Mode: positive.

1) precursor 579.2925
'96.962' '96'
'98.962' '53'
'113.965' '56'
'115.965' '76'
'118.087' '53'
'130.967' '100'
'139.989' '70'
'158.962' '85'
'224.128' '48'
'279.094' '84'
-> Low-mass fragments fit 118.087 C5H12NO2+.

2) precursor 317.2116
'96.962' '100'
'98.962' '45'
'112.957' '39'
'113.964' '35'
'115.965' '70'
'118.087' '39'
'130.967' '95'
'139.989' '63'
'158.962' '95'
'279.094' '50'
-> Best ion formula, uncertain: C20H29O3+. A better scan would help confirm this. Some main peaks are unassigned, so the spectrum may be mixed.

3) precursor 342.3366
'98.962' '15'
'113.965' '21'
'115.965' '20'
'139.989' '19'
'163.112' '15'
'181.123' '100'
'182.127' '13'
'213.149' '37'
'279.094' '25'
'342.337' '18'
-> Composition C21H44NO2+; not identified further. A better scan would help confirm this. Some main peaks are unassigned, so the spectrum may be mixed.

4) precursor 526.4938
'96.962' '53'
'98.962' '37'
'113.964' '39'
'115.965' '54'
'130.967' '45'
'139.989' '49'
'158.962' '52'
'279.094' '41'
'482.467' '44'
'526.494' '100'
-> Best ion formula, uncertain: C31H64N3O3+. A better scan would help confirm this. Some main peaks are unassigned, so the spectrum may be mixed.

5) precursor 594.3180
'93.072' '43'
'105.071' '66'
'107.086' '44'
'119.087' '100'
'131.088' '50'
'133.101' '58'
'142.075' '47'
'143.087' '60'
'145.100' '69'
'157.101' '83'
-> Low-mass fragments fit 143.087 C11H11+, 119.087 C9H11+, 107.086 C8H11+, 105.071 C8H9+.

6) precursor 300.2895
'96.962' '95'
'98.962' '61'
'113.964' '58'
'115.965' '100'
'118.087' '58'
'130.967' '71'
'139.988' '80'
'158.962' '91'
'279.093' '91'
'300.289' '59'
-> Best ion formula, uncertain: C18H38NO2+. Some main peaks are unassigned, so the spectrum may be mixed.

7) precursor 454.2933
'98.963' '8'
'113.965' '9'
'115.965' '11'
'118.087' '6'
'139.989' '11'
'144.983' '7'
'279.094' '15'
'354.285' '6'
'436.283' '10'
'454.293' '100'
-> Composition C21H45NO7P+; not identified further. A better scan would help confirm this.

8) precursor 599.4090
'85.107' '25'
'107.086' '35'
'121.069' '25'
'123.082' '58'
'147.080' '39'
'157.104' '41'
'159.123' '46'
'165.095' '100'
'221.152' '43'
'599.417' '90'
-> Best ion formula, uncertain: C40H55O4+. This spectrum alone may not be enough to confirm it. Some main peaks are unassigned, so the spectrum may be mixed.

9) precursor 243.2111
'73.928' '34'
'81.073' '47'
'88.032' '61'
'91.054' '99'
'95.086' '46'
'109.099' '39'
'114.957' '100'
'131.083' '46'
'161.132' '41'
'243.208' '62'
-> Low-mass fragments fit 95.086 C7H11+.

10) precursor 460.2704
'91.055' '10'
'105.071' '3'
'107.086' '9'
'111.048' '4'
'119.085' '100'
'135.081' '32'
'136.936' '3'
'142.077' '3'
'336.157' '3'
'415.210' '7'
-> Low-mass fragments fit 107.086 C8H11+, 91.055 C7H7+. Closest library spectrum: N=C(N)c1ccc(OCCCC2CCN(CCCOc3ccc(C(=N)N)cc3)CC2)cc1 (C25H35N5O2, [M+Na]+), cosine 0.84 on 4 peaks; too weak to name it.

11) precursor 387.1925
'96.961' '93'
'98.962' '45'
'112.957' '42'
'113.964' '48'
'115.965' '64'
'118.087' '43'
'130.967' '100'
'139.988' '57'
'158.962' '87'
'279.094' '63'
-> Best ion formula, uncertain: C21H27N2O5+. A better scan would help confirm this. Some main peaks are unassigned, so the spectrum may be mixed.

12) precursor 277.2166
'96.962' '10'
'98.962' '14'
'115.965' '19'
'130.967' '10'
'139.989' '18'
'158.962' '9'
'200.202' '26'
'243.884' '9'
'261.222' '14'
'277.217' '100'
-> Composition C18H29O2+; not identified further. A better scan would help confirm this.

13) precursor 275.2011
'77.040' '26'
'81.070' '16' C6H9+
'91.055' '41' C7H7+
'93.070' '25' C7H9+
'95.086' '15' C7H11+
'105.070' '24' C8H9+
'119.085' '23'
'121.065' '17' C8H9O+
'201.048' '100'
'275.198' '32'
-> Composition C18H27O2+; not identified further.

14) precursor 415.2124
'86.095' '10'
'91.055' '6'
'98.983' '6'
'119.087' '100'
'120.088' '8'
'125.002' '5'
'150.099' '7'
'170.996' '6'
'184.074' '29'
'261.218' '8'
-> Low-mass fragments fit 119.087 C9H11+, 91.055 C7H7+.

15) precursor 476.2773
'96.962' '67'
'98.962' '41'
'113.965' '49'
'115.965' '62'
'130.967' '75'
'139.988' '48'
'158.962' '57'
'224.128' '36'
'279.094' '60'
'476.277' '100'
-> Composition C23H43NO7P+; not identified further. A better scan would help confirm this. Some main peaks are unassigned, so the spectrum may be mixed.

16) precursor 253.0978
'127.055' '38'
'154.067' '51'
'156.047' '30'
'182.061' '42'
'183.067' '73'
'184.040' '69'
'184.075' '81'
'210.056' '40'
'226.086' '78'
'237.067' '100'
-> Low-mass fragments fit 127.055 C10H7+.

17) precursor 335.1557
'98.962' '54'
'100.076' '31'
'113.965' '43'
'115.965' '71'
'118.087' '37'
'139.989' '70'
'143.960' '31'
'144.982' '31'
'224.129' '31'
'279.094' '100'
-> Losses from the precursor: C4H8 to 279.094. Low-mass fragments fit 118.087 C5H12NO2+.

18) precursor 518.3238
'96.962' '13'
'115.965' '12'
'130.967' '15'
'261.221' '29' C18H29O+
'279.094' '17'
'353.269' '100' C21H37O4+
'354.274' '28'
'367.150' '25'
'368.149' '14'
'518.324' '54' C26H49NO7P+ (precursor)
-> Composition C26H49NO7P+; not identified further. A better scan would help confirm this.

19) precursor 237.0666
'127.055' '45' C10H7+
'128.061' '8'
'153.058' '10' C11H7N+•
'154.068' '30'
'182.059' '42'
'183.068' '29' C12H9NO+•
'209.070' '11'
'210.055' '45' C13H8NO2+ (loss of HCN)
'211.060' '9'
'237.066' '100' C14H9N2O2+ (precursor)
-> C14H9N2O2+; most likely C14H8N2O2 as [M+H]+. No structure assigned.

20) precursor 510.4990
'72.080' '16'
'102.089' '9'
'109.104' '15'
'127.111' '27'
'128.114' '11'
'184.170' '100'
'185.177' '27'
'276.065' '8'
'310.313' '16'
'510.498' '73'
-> No confident match or formula.

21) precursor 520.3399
'98.962' '11'
'113.964' '10'
'115.965' '14'
'139.989' '14'
'181.123' '46' C11H17O2+
'213.149' '19' C12H21O3+
'275.201' '18' C18H27O2+
'279.094' '19'
'293.212' '33' C18H29O3+
'520.340' '100' C26H51NO7P+ (precursor)
-> C26H51NO7P+; most likely C26H50NO7P as [M+H]+. No structure assigned. A better scan would help confirm this.

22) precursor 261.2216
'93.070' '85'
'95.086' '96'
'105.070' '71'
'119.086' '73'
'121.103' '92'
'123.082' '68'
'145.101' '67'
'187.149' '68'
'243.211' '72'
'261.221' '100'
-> Losses from the precursor: H2O to 243.211. Low-mass fragments fit 123.082 C8H11O+, 119.086 C9H11+, 95.086 C7H11+, 93.070 C7H9+.

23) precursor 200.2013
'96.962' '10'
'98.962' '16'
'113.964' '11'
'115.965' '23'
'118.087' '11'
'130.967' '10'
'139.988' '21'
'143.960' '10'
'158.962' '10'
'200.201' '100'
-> Best ion formula, uncertain: C12H26NO+. This spectrum alone may not be enough to confirm it.

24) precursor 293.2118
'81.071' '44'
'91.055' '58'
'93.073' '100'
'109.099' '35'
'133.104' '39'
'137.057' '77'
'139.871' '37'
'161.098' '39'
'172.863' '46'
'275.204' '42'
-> Composition C18H29O3+; not identified further. Some main peaks are unassigned, so the spectrum may be mixed.

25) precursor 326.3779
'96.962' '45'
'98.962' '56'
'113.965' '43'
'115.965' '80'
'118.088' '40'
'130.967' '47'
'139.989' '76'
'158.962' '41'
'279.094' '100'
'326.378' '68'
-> Best ion formula, uncertain: C22H48N+. Some main peaks are unassigned, so the spectrum may be mixed.

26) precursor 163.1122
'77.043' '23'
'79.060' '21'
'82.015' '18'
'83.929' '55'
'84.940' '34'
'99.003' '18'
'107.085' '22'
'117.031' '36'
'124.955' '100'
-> Composition C11H15O+; not identified further. Another ion of the same compound would help confirm this. Some main peaks are unassigned, so the spectrum may be mixed.

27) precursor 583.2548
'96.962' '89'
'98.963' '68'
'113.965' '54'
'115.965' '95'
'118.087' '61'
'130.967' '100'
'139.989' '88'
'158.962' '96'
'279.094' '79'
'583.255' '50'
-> Low-mass fragments fit 118.087 C5H12NO2+.

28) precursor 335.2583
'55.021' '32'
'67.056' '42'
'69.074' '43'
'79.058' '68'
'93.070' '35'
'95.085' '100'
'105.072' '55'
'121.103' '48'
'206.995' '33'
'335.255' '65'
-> Low-mass fragments fit 121.103 C9H13+, 105.072 C8H9+, 93.070 C7H9+, 67.056 C5H7+.

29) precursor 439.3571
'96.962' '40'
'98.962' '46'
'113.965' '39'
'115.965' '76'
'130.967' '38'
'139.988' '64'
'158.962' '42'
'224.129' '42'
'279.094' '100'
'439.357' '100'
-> Composition C30H47O2+; not identified further. A better scan would help confirm this. Some main peaks are unassigned, so the spectrum may be mixed.

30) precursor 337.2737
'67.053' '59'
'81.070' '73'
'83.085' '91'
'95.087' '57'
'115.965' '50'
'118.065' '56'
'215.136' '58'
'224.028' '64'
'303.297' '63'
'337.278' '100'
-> Composition C21H37O3+; not identified further. Some main peaks are unassigned, so the spectrum may be mixed.
